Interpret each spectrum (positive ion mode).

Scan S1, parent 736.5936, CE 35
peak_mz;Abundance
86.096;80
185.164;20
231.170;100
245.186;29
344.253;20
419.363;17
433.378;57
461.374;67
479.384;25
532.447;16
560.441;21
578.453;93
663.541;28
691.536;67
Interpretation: Mass differences fit C2H7N to 691.536. Small ions: 86.096 C5H12N+. Eluted at 3.8 min.

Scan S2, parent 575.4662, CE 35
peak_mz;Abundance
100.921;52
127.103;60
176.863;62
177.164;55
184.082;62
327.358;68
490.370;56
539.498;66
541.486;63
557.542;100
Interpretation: Ion formula probably C36H63O5+. A better scan would help confirm this. Eluted at 3.8 min.

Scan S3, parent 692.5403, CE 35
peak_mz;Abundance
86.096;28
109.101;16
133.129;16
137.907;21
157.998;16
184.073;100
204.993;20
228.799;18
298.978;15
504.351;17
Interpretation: Small ions: 109.101 C8H13+, 86.096 C5H12N+. Eluted at 3.8 min.

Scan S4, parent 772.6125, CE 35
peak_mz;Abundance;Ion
85.101;10;C6H13+
89.059;100;C4H9O2+
116.934;10;
133.085;63;
134.089;17;
177.111;29;C8H17O4+
196.882;12;
212.220;14;
294.907;13;
518.599;13;
544.190;13;
607.564;17;C39H75O4+
621.126;15;
756.589;57;
Interpretation: C40H86NO12+; most likely C40H82O12 as [M+NH4]+. No structure assigned. Class: Organooxygen compounds. A better scan would help confirm this. Confidence 0.89. Eluted at 3.8 min.
Possible structures for C40H82O12 [M+NH4]+ (probability): CCCCCCCCCCCCCCCCCCOCCOCCOCCOCCOCCOCCOCCOCCOCCOCCOCCO: 0.39 | not listed: 0.61

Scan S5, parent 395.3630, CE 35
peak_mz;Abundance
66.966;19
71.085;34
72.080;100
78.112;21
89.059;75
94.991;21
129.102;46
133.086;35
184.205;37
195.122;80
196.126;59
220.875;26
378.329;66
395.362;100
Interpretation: Small ions: 129.102 C6H13N2O+, 89.059 C4H9O2+, 72.080 C4H10N+, 71.085 C5H11+. Eluted at 3.8 min.

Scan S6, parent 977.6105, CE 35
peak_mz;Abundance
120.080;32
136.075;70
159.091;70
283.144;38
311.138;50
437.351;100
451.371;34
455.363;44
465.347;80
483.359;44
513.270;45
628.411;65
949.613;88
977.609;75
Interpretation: Mass differences fit CO to 949.613. Small ions: 159.091 C10H11N2+, 136.075 C8H10NO+, 120.080 C8H10N+. Eluted at 3.8 min.

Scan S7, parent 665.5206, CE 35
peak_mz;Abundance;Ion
86.096;100;C5H12N+
89.059;8;
118.086;8;C5H12NO2+
185.164;13;C10H21N2O+
213.159;14;C11H21N2O2+
217.154;78;C10H21N2O3+
336.289;10;C21H38NO2+
421.378;47;C26H49N2O2+
449.373;57;C27H49N2O3+
466.400;10;C27H52N3O3+
467.384;13;C27H51N2O4+
520.447;10;C31H58N3O3+
566.452;28;C32H60N3O5+ (C5H9NO lost)
637.523;10;C36H69N4O5+ (CO lost)
Interpretation: Ion formula probably C37H69N4O6+. Confidence 0.90. Eluted at 3.8 min.

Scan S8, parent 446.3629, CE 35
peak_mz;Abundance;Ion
98.069;1;
136.075;11;C8H10NO+
136.113;1;
152.928;1;
178.086;2;C10H12NO2+
180.065;2;C9H10NO3+
202.122;2;C13H16NO+
258.255;1;
319.695;1;
400.357;40;C27H46NO+ (CH2O2 lost)
406.864;1;
410.342;4;C28H44NO+ (2 H2O lost)
428.352;31;C28H46NO2+ (H2O lost)
446.363;100;C28H48NO3+ precursor
Interpretation: Ion formula probably C28H48NO3+. A better scan would help confirm this. Confidence 0.88. Eluted at 3.8 min.

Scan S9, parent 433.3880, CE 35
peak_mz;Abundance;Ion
71.085;100;C5H11+
85.101;56;C6H13+
89.059;37;
133.085;40;
160.198;36;
183.065;45;
201.913;36;
227.031;28;
275.156;32;
334.387;30;
Interpretation: C25H53O5+; most likely C25H52O5 as [M+H]+. No structure assigned. Confidence 0.72. Eluted at 3.9 min.
Possible structures for C25H52O5 [M+H]+ (probability): 2-[2-[2-(2-heptadecoxyethoxy)ethoxy]ethoxy]ethanol, CCCCCCCCCCCCCCCCCOCCOCCOCCOCCO: 0.43 | not listed: 0.57

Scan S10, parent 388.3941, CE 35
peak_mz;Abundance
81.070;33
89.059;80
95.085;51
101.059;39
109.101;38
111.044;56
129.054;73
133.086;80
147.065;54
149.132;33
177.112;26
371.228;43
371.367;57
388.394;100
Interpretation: Ion formula probably C27H50N+. A better scan would help confirm this. Eluted at 3.9 min.

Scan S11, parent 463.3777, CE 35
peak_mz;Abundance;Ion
71.085;22;C5H11+
81.070;21;C6H9+
89.059;43;
139.075;65;C8H11O2+
225.043;17;
254.814;20;
319.299;48;C22H39O+
336.326;33;
382.368;59;
440.197;24;
445.367;81;C29H49O3+ (H2O lost)
450.177;20;
463.378;100;C29H51O4+ precursor
Interpretation: Ion formula probably C29H51O4+. A better scan would help confirm this. Confidence 0.69. Eluted at 3.9 min.
Possible structures for C29H50O4 [M+H]+ (probability): Alpha-Tocospiro A, CC(=O)C1(O)C(C)=C(C)C(=O)C12CCC(C)(CCCC(C)CCCC(C)CCCC(C)C)O2: 0.11 | not listed: 0.89

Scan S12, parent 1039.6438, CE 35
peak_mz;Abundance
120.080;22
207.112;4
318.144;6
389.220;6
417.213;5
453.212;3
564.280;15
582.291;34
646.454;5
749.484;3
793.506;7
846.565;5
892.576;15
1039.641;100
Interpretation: Small ions: 120.080 C8H10N+. Eluted at 3.9 min.

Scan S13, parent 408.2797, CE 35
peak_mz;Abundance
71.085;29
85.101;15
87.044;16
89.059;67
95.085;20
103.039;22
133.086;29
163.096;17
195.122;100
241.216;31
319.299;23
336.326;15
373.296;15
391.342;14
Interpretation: Small ions: 163.096 C7H15O4+, 103.039 C4H7O3+, 95.085 C7H11+, 89.059 C4H9O2+, 87.044 C4H7O2+, 85.101 C6H13+, 71.085 C5H11+. The spectrum may be mixed. Eluted at 3.9 min.

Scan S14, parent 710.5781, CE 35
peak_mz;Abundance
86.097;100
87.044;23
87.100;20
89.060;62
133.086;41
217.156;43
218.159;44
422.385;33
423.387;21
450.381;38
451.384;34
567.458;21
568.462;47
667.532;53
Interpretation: Small ions: 89.060 C4H9O2+, 87.044 C4H7O2+, 86.097 C5H12N+. Eluted at 3.9 min.

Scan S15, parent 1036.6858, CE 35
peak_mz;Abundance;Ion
136.075;36;C8H10NO+
159.091;59;C10H11N2+
433.358;38;C30H45N2+
451.368;62;C30H47N2O+
469.378;47;C30H49N2O2+
479.363;70;C31H47N2O2+
497.374;43;C31H49N2O3+
513.270;39;C27H37N4O6+
642.426;74;C28H60N5O11+
660.436;41;C28H62N5O12+
789.494;39;C37H69N6O12+
807.503;36;C37H71N6O13+
963.629;84;
991.625;100;
Interpretation: Ion formula probably C53H94N7O13+. A better scan would help confirm this. Confidence 0.69. Eluted at 3.9 min.

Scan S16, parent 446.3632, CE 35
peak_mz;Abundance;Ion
94.978;2;
105.964;2;
136.075;10;C8H10NO+
178.086;3;C10H12NO2+
183.794;1;
250.937;1;
400.357;36;C27H46NO+ (CH2O2 lost)
410.342;4;C28H44NO+ (2 H2O lost)
428.352;30;C28H46NO2+ (H2O lost)
446.362;100;C28H48NO3+ precursor
Interpretation: Ion formula probably C28H48NO3+. A better scan would help confirm this. Confidence 0.88. Eluted at 3.9 min.

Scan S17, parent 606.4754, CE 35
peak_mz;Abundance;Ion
81.069;7;C6H9+
83.085;5;C6H11+
95.085;8;C7H11+
105.995;4;
123.117;4;C9H15+
124.006;31;C2H6NO3S+
252.268;13;C17H34N+
320.225;6;C16H34NO3S+
334.241;100;C17H36NO3S+
338.236;5;C16H36NO4S+
352.251;86;C17H38NO4S+
570.456;23;C33H64NO4S+ (2 H2O lost)
588.465;62;C33H66NO5S+ (H2O lost)
606.474;14;C33H68NO6S+ precursor
Interpretation: Ion formula probably C33H68NO6S+. Confidence 0.67. Eluted at 3.9 min.

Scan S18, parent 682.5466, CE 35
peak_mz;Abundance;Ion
86.096;86;C5H12N+
89.059;12;
133.086;11;
185.164;20;C10H21N2O+
213.159;17;C11H21N2O2+
217.154;100;C10H21N2O3+
330.238;15;C16H32N3O4+
421.379;59;C26H49N2O2+
449.374;60;C27H49N2O3+
466.399;12;C27H52N3O3+
467.384;13;C27H51N2O4+
566.451;53;C32H60N3O5+
637.525;16;C36H69N4O5+ (CH3NO lost)
665.519;35;C37H69N4O6+ (NH3 lost)
Interpretation: C37H72N5O6+; most likely C37H68N4O6 as [M+NH4]+. No structure assigned. Confidence 0.78. The spectrum may be mixed. Eluted at 3.9 min.

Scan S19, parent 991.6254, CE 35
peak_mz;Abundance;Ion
136.075;43;C8H10NO+
159.091;86;C10H11N2+
433.358;51;C30H45N2+
451.368;68;C30H47N2O+
469.378;58;C30H49N2O2+
479.363;100;C31H47N2O2+
497.374;56;C31H49N2O3+
513.270;39;C27H37N4O6+
642.426;92;C40H56N3O4+
660.435;41;C40H58N3O5+
789.492;41;C49H65N4O5+
807.503;31;C49H67N4O6+
963.630;93;C57H83N6O7+ (CO lost)
991.627;62;C58H83N6O8+ precursor
Interpretation: Ion formula probably C58H83N6O8+. Confidence 0.50. Eluted at 3.9 min.

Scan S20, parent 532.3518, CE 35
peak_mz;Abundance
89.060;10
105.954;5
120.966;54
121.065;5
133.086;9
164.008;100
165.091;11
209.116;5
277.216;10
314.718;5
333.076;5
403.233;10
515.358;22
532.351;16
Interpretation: Ion formula C29H52NNaO4P+; adduct and structure open. This ion alone may not settle the call. The spectrum may be mixed. Eluted at 3.9 min.

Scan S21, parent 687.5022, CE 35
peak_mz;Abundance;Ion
89.059;4;
177.112;1;
210.204;1;
321.811;1;
376.282;2;
381.886;1;
443.360;2;C26H48N2NaO2+
489.366;11;
542.427;3;C31H57N3NaO3+
558.424;2;
574.417;2;C31H57N3NaO5+
588.434;23;
657.491;5;C36H66N4NaO5+ (CH2O lost)
687.502;100;C37H68N4NaO6+ precursor
Interpretation: C37H68N4NaO6+; most likely C37H68N4O6 as [M+Na]+. No structure assigned. Confidence 0.85. Eluted at 3.9 min.

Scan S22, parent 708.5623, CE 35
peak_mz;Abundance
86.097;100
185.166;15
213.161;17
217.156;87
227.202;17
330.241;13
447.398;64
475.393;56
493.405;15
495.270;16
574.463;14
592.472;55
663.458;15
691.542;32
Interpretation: Small ions: 86.097 C5H12N+. Eluted at 3.9 min.

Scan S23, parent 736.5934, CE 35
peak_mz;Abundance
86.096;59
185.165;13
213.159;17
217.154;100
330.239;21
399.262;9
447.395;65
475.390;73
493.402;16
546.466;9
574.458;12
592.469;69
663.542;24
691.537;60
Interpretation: Small ions: 86.096 C5H12N+. Eluted at 3.9 min.

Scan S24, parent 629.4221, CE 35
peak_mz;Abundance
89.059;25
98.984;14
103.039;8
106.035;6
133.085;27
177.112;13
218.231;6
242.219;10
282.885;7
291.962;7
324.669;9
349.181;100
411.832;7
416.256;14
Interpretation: Ion formula probably C32H62NaO10+. The call may need more than this one scan. The spectrum may be mixed. Eluted at 3.9 min.

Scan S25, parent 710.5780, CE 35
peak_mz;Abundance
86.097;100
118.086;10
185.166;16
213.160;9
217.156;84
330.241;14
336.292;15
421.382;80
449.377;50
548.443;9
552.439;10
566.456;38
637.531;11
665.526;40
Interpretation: Small ions: 118.086 C5H12NO2+, 86.097 C5H12N+. Eluted at 3.9 min.

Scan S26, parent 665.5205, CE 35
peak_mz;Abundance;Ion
86.096;100;C5H12N+
89.059;19;
171.149;11;C9H19N2O+
185.164;22;C10H21N2O+
213.159;15;C11H21N2O2+
217.154;67;C10H21N2O3+
336.289;14;C21H38NO2+
421.379;58;C26H49N2O2+
449.373;69;C27H49N2O3+
453.370;12;
466.402;9;
467.383;16;C27H51N2O4+
520.447;14;
566.452;28;C32H60N3O5+ (C5H9NO lost)
Interpretation: Ion formula probably C37H69N4O6+. Confidence 0.90. Eluted at 3.9 min.

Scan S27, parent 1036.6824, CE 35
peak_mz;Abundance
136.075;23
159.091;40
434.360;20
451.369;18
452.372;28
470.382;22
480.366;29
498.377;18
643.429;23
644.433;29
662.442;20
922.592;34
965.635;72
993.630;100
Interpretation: Small ions: 159.091 C10H11N2+, 136.075 C8H10NO+. Eluted at 3.9 min.

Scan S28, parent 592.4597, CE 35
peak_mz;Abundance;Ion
81.070;7;C6H9+
89.059;17;
95.085;7;C7H11+
97.101;4;C7H13+
124.006;19;C2H6NO3S+
127.148;4;
133.086;11;
252.268;16;C17H34N+
258.242;13;C15H32NO2+
334.240;100;C17H36NO3S+
352.251;40;C17H38NO4S+
494.492;7;C32H64NO2+ (H2O4S lost)
574.448;84;C32H64NO5S+ (H2O lost)
592.459;29;C32H66NO6S+ precursor
Interpretation: C32H66NO6S+; most likely C32H65NO6S as [M+H]+. No structure assigned. Confidence 0.90. Eluted at 3.9 min.
Possible structures for C32H65NO6S [M+H]+ (probability): CC(C)CCCCCCCCCCCC(O)C(CS(=O)(=O)O)NC(=O)C(O)CCCCCCCCCCC(C)C: 0.22 | CCCCCCCCCCCCCCC(O)C(CS(=O)(=O)O)NC(=O)C(O)CCCCCCCCCCCCC: 0.03 | not listed: 0.75

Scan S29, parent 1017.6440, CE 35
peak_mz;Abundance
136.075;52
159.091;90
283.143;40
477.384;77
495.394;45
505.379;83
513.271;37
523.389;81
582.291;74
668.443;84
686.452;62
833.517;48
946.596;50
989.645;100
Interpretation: Small ions: 159.091 C10H11N2+, 136.075 C8H10NO+. Eluted at 3.9 min.

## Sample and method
Organism: Homo sapiens
MS platform: Obitrap ID-X Tribrid
Study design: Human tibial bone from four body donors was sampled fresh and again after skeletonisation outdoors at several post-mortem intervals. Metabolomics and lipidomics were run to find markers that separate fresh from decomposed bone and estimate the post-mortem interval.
Sample: material: tibial bone; method: reversed-phase C18, positive ESI, lipidomics; time: 219 days post-mortem; clinical group: deceased body donor; decomposition stage: Skeletonised
Dataset: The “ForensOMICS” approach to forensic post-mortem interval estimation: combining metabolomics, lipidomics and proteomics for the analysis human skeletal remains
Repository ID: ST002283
